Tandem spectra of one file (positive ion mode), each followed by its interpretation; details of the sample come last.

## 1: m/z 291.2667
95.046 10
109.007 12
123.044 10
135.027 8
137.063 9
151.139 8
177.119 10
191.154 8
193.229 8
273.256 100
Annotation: Tentative composition C20H35O+. Retention 1554 s.
Peaks: 273.256 C20H33+ (loss of H2O)
Candidates for C20H34O [M+H]+, with the chance of each: Manoyl oxide, C=CC1(C)CCC2C(C)(CCC3C(C)(C)CCCC32C)O1: 14%; not listed: 86%

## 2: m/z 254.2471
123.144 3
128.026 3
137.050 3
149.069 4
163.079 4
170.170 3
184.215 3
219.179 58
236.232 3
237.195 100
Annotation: Ion formula C16H32NO+; adduct and structure open. This scan alone may not settle the call. Some main peaks are unassigned, so the spectrum may be mixed. Retention 1560 s.

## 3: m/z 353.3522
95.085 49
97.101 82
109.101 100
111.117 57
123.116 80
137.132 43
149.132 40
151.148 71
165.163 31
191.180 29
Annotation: Ranked ion formulas (unconfirmed): C22H45N2O+ (score 0.41, explains 78%). Low-mass fragments fit 165.163 C12H21+, 151.148 C11H19+, 149.132 C11H17+, 137.132 C10H17+, 123.116 C9H15+, 111.117 C8H15+, 109.101 C8H13+, 97.101 C7H13+, 95.085 C7H11+. Retention 1564 s.

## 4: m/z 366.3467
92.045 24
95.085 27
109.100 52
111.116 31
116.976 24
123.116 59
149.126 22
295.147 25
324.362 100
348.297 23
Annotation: Low-mass fragments fit 123.116 C9H15+, 111.116 C8H15+, 109.100 C8H13+, 95.085 C7H11+. Retention 1571 s.

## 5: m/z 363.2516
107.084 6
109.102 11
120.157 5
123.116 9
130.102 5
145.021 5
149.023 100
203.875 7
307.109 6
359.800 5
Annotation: Tentatively Diheptyl phthalate, CCCCCCCOC(=O)c1ccccc1C(=O)OCCCCCCC or a related isomer (C22H34O4, [M+H]+). Class: Benzene and substituted derivatives. This scan alone may not settle the call. Retention 1572 s.
Peaks: 109.102 C8H13+; 123.116 C9H15+; 149.023 C8H5O3+
Candidates for C22H34O4 [M+H]+, with the chance of each: Diheptyl phthalate, CCCCCCCOC(=O)c1ccccc1C(=O)OCCCCCCC: 28%; Diisoheptyl phthalate, CC(C)CCCCOC(=O)c1ccccc1C(=O)OCCCCC(C)C: 7%; not listed: 65%

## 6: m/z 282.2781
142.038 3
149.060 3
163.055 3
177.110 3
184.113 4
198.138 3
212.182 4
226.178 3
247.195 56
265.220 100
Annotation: Tentative composition C18H36NO+. Some main peaks are unassigned, so the spectrum may be mixed. Retention 1591 s.

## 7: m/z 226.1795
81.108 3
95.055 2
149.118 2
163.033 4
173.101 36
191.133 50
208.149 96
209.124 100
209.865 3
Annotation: Tentative composition C13H24NO2+. This scan alone may not settle the call. Some main peaks are unassigned, so the spectrum may be mixed. Retention 1592 s.

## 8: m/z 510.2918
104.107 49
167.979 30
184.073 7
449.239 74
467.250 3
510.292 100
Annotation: Ranked ion formulas (unconfirmed): C27H41N3NaO5+ (score 0.12, explains 100%). Low-mass fragments fit 104.107 C5H14NO+. Retention 1601 s.

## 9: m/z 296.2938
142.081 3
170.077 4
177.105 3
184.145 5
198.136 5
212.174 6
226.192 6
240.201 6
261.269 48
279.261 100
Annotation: Tentative composition C19H38NO+. This scan alone may not settle the call. Some main peaks are unassigned, so the spectrum may be mixed. Retention 1609 s.

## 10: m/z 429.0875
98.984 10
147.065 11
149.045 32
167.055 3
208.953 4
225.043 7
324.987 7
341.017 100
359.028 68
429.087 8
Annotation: Likely siloxane background ion. Retention 1616 s.

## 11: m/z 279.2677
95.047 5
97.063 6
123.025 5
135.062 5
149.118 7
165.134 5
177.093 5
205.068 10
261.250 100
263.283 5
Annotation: Ion formula C19H35O+; adduct and structure open. This scan alone may not settle the call. Some main peaks are unassigned, so the spectrum may be mixed. Retention 1626 s.

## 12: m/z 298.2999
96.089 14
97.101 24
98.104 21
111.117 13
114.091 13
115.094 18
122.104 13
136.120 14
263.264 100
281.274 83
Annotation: Neutral losses: NH3 to 281.274, H2O + NH3 to 263.264. Low-mass fragments fit 97.101 C7H13+. Retention 1646 s.

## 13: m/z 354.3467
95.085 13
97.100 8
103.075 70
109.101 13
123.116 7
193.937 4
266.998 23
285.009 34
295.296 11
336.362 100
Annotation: Low-mass fragments fit 123.116 C9H15+, 109.101 C8H13+, 103.075 C5H11O2+, 95.085 C7H11+. Retention 1655 s.

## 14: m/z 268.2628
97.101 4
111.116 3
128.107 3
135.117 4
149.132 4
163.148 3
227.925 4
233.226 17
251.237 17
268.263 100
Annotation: A weak lead: FA 17:1 amide, C17H33NO, [M+H]+. Retention 1656 s.
Peaks: 97.101 C7H13+ (loss of C10H21NO); 111.116 C8H15+ (loss of C9H19NO); 128.107 C7H14NO+ (loss of C10H20); 135.117 C10H15+ (loss of C7H19NO); 233.226 C17H29+ (loss of H2O + NH3); 251.237 C17H31O+ (loss of NH3); 268.263 C17H34NO+ (precursor)

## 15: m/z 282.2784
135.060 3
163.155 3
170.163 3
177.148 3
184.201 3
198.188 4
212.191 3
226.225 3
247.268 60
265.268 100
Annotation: Ion formula C18H36NO+; adduct and structure open. This scan alone may not settle the call. Some main peaks are unassigned, so the spectrum may be mixed. Retention 1659 s.

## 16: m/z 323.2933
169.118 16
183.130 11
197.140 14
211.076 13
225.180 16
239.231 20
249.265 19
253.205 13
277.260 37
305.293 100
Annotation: Ion formula C21H39O2+; adduct and structure open. This scan alone may not settle the call. Some main peaks are unassigned, so the spectrum may be mixed. Retention 1663 s.

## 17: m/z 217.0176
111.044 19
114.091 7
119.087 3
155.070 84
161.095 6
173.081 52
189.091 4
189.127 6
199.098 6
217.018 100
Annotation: Low-mass fragments fit 111.044 C6H7O2+. Retention 1663 s.

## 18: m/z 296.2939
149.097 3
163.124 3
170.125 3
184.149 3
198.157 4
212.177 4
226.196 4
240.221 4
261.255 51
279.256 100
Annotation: Ion formula C19H38NO+; adduct and structure open. This scan alone may not settle the call. Retention 1675 s.

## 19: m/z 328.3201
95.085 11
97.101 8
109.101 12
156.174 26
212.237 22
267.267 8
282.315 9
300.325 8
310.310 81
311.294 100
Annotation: Likely NAE 18:0, CCCCCCCCCCCCCCCCCC(=O)NCCO or a close isomer (C20H41NO2, [M+H]+). Retention 1685 s.
Peaks: 95.085 C7H11+; 97.101 C7H13+; 109.101 C8H13+; 156.174 C10H22N+ (loss of C10H20O2); 212.237 C14H30N+ (loss of C6H12O2); 267.267 C18H35O+ (loss of C2H7NO); 282.315 C19H40N+ (loss of CH2O2); 300.325 C19H42NO+ (loss of CO); 310.310 C20H40NO+ (loss of H2O); 311.294 C20H39O2+ (loss of NH3)
Candidates for C20H41NO2 [M+H]+, with the chance of each: NAE 18:0, CCCCCCCCCCCCCCCCCC(=O)NCCO: 71%; not listed: 29%

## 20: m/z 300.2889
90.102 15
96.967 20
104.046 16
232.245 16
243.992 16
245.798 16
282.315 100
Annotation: Ion formula C18H38NO2+; adduct and structure open. Retention 1687 s.

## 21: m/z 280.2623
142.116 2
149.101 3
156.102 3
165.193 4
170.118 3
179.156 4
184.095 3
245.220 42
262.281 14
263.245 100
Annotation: Tentative composition C18H34NO+. Some main peaks are unassigned, so the spectrum may be mixed. Retention 1696 s.

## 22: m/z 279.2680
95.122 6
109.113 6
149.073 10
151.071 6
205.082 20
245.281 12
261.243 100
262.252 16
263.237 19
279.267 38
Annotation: Ion formula C19H35O+; adduct and structure open. This scan alone may not settle the call. Some main peaks are unassigned, so the spectrum may be mixed. Retention 1698 s.

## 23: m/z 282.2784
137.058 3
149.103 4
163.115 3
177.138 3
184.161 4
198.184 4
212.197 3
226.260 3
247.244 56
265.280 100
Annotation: Tentative composition C18H36NO+. This scan alone may not settle the call. Some main peaks are unassigned, so the spectrum may be mixed. Retention 1728 s.

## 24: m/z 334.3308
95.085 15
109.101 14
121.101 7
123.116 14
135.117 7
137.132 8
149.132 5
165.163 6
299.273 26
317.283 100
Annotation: Low-mass fragments fit 123.116 C9H15+, 121.101 C9H13+, 109.101 C8H13+, 95.085 C7H11+. Retention 1728 s.

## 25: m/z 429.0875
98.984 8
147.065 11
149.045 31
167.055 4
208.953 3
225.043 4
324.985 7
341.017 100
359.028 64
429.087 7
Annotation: Likely siloxane background ion. Retention 1732 s.

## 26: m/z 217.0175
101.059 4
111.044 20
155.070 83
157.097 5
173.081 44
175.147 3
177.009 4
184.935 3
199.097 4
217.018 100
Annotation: Low-mass fragments fit 111.044 C6H7O2+. Retention 1739 s.

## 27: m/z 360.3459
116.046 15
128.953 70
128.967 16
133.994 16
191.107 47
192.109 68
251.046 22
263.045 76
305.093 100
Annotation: Tentative composition C21H46NO3+. This scan alone may not settle the call. Retention 1748 s.

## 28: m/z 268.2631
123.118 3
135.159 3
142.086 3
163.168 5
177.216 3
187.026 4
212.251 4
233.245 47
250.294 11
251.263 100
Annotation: Tentative composition C17H34NO+. This scan alone may not settle the call. Some main peaks are unassigned, so the spectrum may be mixed. Retention 1751 s.

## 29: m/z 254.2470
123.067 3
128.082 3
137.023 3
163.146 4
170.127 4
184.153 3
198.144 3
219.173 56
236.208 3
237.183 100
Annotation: Ion formula C16H32NO+; adduct and structure open. This scan alone may not settle the call. Some main peaks are unassigned, so the spectrum may be mixed. Retention 1765 s.

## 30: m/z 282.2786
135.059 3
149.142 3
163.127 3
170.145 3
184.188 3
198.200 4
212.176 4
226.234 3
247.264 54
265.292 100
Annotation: Tentative composition C18H36NO+. Some main peaks are unassigned, so the spectrum may be mixed. Retention 1795 s.

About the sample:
Organism or sample type: Homo sapiens
Mass spectrometer: LTQ Orbitrap Velos
Time: 24 hours
Method: lipidomics, positive mode
Treatment: MERS-CoV expressing RFP infection
Material: Calu-3 2B4 cells
Dataset: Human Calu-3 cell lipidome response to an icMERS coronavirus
